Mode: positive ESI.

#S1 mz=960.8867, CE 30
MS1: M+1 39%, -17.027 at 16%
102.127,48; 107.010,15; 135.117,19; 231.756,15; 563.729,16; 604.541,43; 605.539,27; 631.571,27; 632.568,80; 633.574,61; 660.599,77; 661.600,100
Ion formula probably C61H116NO6+. The selected precursor is its M+2 isotope peak. RT 21.4 min.

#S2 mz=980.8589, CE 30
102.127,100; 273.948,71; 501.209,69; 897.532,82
Ion formula C61H115NNaO6+; adduct and structure open. Another ion of the same compound would help confirm this. The spectrum may be mixed. RT 21.4 min.

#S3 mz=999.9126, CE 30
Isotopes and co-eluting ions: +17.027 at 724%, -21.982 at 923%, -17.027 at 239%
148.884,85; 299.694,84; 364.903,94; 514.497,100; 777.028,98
Ion formula probably C64H120NO6+. The selected precursor is its M+1 isotope peak. RT 21.4 min.

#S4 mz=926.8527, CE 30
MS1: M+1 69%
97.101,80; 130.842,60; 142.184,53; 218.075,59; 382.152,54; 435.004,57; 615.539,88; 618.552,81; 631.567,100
Ion formula probably C60H112NO5+. This scan alone may not settle the call. RT 21.4 min.

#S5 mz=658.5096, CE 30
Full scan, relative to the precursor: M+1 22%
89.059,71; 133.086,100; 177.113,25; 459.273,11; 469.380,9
C33H72NO11+; most likely C33H68O11 as [M+NH4]+. No structure assigned. Likely class: Organooxygen compounds. RT 21.4 min.
Peaks: 89.059 C4H9O2+; 133.086 C6H13O3+
Ranked candidates for C33H68O11 [M+NH4]+: C13-Alcohol-10-ethoxylate, CCCCCCCCCCCCCOCCOCCOCCOCCOCCOCCOCCOCCOCCOCCO: 0.23; CCCCCCCCCCCC(C)OCCOCCOCCOCCOCCOCCOCCOCCOCCOCCO: 0.20; CC(C)CCCCCCCCCCOCCOCCOCCOCCOCCOCCOCCOCCOCCOCCO: 0.05; none of these: 0.52

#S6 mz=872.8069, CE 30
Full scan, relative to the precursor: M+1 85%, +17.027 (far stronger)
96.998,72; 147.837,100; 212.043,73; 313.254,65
Ion formula C56H106NO5+; adduct and structure open. This scan alone may not settle the call. Some main peaks are unassigned, so the spectrum may be mixed. RT 21.4 min.

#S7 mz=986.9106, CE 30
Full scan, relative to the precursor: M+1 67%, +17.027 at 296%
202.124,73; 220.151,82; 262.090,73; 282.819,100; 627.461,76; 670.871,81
Ion formula probably C63H120NO6+. Some main peaks are unassigned, so the spectrum may be mixed. RT 21.4 min.

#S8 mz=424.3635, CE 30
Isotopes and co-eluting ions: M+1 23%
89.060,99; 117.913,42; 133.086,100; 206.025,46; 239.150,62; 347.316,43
[M+NH4]+ of C22H46O6; a weak lead is Laureth-5, CCCCCCCCCCCCOCCOCCOCCOCCOCCO or something close to it. RT 21.4 min.
Peaks: 347.316 C20H43O4+
Ranked candidates for C22H46O6 [M+NH4]+: Laureth-5, CCCCCCCCCCCCOCCOCCOCCOCCOCCO: 0.67; CCCCCCCCCCC(C)OCCOCCOCCOCCOCCO: 0.06; none of these: 0.27

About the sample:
Sample origin: Caenorhabditis elegans
MS platform: Thermo Orbitrap ID-X Tribrid
Time: day 1 adult
Medium: NGM plates with OP50, 51 mM NaCl
Material: whole worms (day 1 adults)
Method: positive mode lipidomics, C18
Genotype: wild type
Sample: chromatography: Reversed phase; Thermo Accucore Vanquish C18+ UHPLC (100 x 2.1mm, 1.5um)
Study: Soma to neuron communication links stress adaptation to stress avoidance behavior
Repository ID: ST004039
